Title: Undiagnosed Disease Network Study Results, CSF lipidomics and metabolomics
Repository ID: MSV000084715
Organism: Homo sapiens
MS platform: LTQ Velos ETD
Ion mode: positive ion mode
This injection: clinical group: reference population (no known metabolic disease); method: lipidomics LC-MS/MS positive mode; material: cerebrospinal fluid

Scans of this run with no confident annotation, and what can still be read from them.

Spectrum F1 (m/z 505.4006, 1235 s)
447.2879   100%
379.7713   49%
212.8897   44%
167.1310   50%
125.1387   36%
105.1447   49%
Ion formula probably C30H53N2O4+. This scan alone may not settle the call.

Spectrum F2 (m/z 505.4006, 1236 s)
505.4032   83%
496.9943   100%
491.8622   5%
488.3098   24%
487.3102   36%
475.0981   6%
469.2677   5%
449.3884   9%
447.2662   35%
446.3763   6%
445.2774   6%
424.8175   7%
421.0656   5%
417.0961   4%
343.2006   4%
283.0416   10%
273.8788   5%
Ion formula probably C30H53N2O4+. This scan alone may not settle the call.

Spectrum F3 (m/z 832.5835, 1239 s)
832.5842   4% = C46H84NNaO8P+ (precursor)
773.5099   16% = C43H75NaO8P+ (C3H9N lost)
649.5168   100%
627.5363   14%
489.2398   4% = C25H39NaO6P+
341.3054   7% = C21H41O3+
146.9821   37% = C2H5NaO4P+
A weak lead: PC 38:4, C46H84NO8P, [M+Na]+. Confidence 0.50.

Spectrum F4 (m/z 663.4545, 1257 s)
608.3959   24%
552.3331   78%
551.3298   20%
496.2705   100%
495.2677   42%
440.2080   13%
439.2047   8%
[M+H]+ of C42H63O4P; best candidate, uncertain: Tris(2,4-di-tert-butylphenyl)phosphate, CC(C)(C)c1ccc(OP(=O)(Oc2ccc(C(C)(C)C)cc2C(C)(C)C)Oc2ccc(C(C)(C)C)cc2C(C)(C)C)c(C(C)(C)C)c1.

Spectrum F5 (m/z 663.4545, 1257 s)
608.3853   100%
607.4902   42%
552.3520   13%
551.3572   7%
Ion formula C42H64O4P+; adduct and structure open. This scan alone may not settle the call. Some main peaks are unassigned, so the spectrum may be mixed.

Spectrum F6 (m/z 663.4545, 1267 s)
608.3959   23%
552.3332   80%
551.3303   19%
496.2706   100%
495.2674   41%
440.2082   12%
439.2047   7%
[M+H]+ of C42H63O4P; best candidate, uncertain: Tris(2,4-di-tert-butylphenyl)phosphate, CC(C)(C)c1ccc(OP(=O)(Oc2ccc(C(C)(C)C)cc2C(C)(C)C)Oc2ccc(C(C)(C)C)cc2C(C)(C)C)c(C(C)(C)C)c1.

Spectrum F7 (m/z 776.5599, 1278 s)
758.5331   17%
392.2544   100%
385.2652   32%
Ion formula probably C45H79NO7P+. This scan alone may not settle the call.

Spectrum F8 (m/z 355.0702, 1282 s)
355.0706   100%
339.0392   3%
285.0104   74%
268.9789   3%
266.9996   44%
Likely siloxane background ion. Confidence 0.95.

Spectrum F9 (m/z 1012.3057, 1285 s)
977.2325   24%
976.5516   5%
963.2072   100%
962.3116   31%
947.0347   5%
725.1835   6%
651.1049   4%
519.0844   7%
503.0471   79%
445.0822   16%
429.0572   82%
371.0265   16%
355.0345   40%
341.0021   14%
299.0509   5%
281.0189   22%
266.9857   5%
Likely siloxane background ion. This scan alone may not settle the call. Confidence 0.93.

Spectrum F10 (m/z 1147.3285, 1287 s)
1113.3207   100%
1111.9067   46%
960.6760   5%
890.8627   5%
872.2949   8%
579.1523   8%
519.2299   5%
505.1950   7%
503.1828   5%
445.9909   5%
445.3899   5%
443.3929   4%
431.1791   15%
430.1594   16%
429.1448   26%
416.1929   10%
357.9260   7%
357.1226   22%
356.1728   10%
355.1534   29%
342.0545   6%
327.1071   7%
Ion formula probably C54H60NaO26+.

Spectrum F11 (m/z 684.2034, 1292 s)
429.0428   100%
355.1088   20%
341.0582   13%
Likely siloxane background ion. This scan alone may not settle the call. Confidence 0.93.

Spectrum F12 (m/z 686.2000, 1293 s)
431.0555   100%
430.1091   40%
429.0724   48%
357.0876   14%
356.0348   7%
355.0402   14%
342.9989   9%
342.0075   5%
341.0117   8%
Likely siloxane background ion. This scan alone may not settle the call. Confidence 0.93.

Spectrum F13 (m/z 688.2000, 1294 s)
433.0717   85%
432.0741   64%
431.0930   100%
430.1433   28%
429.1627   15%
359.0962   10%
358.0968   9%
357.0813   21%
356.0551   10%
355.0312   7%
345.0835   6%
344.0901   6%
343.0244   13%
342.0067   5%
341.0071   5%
Formula candidates: C29H39NO16P+, score 0.11.

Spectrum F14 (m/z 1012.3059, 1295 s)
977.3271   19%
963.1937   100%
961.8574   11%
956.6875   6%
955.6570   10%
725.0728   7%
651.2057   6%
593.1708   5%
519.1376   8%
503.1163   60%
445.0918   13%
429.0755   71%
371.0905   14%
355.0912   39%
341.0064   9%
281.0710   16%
Likely siloxane background ion. This scan alone may not settle the call. Confidence 0.93.

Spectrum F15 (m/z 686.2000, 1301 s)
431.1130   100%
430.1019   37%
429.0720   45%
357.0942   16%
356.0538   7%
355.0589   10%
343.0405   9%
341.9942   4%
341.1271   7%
Likely siloxane background ion. This scan alone may not settle the call. Confidence 0.93.

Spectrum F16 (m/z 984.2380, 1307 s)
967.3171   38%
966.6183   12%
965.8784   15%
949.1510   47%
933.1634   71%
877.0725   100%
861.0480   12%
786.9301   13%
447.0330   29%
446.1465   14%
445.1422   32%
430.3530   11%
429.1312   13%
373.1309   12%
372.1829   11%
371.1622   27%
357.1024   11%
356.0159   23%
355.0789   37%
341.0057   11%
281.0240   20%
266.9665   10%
Likely siloxane background ion. This scan alone may not settle the call. Confidence 0.93.

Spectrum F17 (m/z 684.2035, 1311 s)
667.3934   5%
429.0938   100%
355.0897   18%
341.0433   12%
Likely siloxane background ion. This scan alone may not settle the call. Confidence 0.93.

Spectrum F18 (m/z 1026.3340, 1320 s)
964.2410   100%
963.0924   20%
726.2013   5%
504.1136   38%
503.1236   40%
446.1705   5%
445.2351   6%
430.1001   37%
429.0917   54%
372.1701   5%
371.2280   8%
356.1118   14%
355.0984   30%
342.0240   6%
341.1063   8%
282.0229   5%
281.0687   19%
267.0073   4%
Likely siloxane background ion. This scan alone may not settle the call. Confidence 0.93.

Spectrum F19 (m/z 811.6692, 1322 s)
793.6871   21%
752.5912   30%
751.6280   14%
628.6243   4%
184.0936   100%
Ion formula probably C47H92N2O6P+. This scan alone may not settle the call.

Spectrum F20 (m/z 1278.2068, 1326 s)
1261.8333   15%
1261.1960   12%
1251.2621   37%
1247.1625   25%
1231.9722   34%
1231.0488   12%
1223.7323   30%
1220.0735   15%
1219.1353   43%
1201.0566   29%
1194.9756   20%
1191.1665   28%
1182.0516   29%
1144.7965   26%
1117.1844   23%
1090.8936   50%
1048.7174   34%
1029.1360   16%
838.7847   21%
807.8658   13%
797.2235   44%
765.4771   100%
Losses from the precursor: CH5N to 1247.1625, C3H9N to 1219.1353.

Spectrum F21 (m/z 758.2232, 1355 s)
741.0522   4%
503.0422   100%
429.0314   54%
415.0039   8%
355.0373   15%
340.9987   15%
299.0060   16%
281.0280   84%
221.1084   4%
Likely siloxane background ion. This scan alone may not settle the call. Confidence 0.93.

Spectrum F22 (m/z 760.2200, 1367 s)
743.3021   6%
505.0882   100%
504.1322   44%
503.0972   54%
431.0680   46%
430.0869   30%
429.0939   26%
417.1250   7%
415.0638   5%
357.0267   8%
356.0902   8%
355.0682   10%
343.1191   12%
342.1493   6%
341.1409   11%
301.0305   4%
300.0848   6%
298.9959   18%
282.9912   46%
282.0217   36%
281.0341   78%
Likely siloxane background ion. This scan alone may not settle the call. Confidence 0.93.
